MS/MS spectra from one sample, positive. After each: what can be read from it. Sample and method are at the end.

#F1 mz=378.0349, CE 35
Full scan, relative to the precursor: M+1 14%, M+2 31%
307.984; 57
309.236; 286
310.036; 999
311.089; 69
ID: Reads as inorganic or metal-containing ion. A better scan would help confirm this. It comes off at 11.5 min.

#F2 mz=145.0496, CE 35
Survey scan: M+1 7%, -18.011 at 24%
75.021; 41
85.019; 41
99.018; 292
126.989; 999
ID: Ion formula probably C6H9O4+. Some main peaks are unassigned, so the spectrum may be mixed. It comes off at 11.6 min.

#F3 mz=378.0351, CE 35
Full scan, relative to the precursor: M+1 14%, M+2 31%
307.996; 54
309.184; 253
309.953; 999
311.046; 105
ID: Reads as inorganic or metal-containing ion. A better scan would help confirm this. It comes off at 11.6 min.

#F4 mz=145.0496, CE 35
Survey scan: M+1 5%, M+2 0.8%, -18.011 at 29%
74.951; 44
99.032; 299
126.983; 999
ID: Ion formula probably C6H9O4+. A better scan would help confirm this. Some main peaks are unassigned, so the spectrum may be mixed. It comes off at 11.6 min.

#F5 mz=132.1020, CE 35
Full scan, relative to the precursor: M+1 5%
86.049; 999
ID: Ion formula probably C6H14NO2+. Some main peaks are unassigned, so the spectrum may be mixed. It comes off at 11.6 min.

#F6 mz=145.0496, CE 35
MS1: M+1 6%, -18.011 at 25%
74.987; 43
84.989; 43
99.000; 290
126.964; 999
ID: Ion formula probably C6H9O4+. A better scan would help confirm this. Some main peaks are unassigned, so the spectrum may be mixed. It comes off at 11.6 min.

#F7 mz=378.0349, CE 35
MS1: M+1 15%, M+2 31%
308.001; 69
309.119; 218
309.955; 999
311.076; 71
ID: Reads as inorganic or metal-containing ion. A better scan would help confirm this. It comes off at 11.7 min.

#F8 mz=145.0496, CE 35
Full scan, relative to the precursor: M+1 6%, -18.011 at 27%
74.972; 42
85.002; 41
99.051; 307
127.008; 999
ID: Ion formula probably C6H9O4+. Some main peaks are unassigned, so the spectrum may be mixed. It comes off at 11.7 min.

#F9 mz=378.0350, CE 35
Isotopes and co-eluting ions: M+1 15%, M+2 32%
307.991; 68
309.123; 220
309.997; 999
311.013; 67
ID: Reads as inorganic or metal-containing ion. A better scan would help confirm this. It comes off at 11.7 min.

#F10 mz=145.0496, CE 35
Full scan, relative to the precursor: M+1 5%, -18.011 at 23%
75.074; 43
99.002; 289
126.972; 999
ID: Ion formula probably C6H9O4+. Some main peaks are unassigned, so the spectrum may be mixed. It comes off at 11.7 min.

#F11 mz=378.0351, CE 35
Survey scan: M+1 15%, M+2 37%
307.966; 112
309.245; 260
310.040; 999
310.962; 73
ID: Reads as inorganic or metal-containing ion. A better scan would help confirm this. It comes off at 11.7 min.

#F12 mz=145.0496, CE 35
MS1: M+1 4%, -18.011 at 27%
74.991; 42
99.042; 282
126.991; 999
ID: Ion formula probably C6H9O4+. A better scan would help confirm this. Some main peaks are unassigned, so the spectrum may be mixed. It comes off at 11.7 min.

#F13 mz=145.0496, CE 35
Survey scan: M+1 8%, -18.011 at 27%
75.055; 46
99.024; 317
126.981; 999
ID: Ion formula probably C6H9O4+. A better scan would help confirm this. Some main peaks are unassigned, so the spectrum may be mixed. It comes off at 11.8 min.

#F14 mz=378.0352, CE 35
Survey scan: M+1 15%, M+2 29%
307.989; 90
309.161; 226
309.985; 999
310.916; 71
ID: Reads as inorganic or metal-containing ion. It comes off at 11.8 min.

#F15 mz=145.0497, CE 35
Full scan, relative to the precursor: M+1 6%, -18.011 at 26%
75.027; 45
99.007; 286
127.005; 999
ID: Ion formula probably C6H9O4+. A better scan would help confirm this. Some main peaks are unassigned, so the spectrum may be mixed. It comes off at 11.8 min.

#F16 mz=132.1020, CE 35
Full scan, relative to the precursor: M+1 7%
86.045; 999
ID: Ion formula probably C6H14NO2+. Some main peaks are unassigned, so the spectrum may be mixed. It comes off at 11.8 min.

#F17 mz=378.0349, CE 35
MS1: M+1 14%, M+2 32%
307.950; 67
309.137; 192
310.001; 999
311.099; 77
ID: Reads as inorganic or metal-containing ion. A better scan would help confirm this. It comes off at 11.8 min.

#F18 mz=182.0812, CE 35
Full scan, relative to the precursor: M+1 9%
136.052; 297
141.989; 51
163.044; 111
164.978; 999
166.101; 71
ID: Ion formula probably C9H12NO3+. A better scan would help confirm this. Some main peaks are unassigned, so the spectrum may be mixed. It comes off at 11.8 min.

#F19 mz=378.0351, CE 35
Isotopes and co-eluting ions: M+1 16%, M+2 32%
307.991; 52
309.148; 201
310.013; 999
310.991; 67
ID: Reads as inorganic or metal-containing ion. A better scan would help confirm this. It comes off at 11.8 min.

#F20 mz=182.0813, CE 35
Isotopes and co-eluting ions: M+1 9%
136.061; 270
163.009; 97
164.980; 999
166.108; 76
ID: Ion formula probably C9H12NO3+. A better scan would help confirm this. Some main peaks are unassigned, so the spectrum may be mixed. It comes off at 11.8 min.

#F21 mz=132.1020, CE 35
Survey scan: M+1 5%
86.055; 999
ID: Ion formula probably C6H14NO2+. Some main peaks are unassigned, so the spectrum may be mixed. It comes off at 11.8 min.

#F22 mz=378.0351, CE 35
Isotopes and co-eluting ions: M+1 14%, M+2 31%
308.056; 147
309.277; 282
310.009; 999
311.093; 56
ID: Reads as inorganic or metal-containing ion. A better scan would help confirm this. It comes off at 11.9 min.

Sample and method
Listed for the study as a whole: Jatropha curcas, blank sample
Mass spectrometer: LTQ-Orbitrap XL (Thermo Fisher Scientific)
This injection: organism: Jatropha curcas; tissue: fruit; dev stage: stage 4; isolate: KDRI2022_SE15_JC0004
Title: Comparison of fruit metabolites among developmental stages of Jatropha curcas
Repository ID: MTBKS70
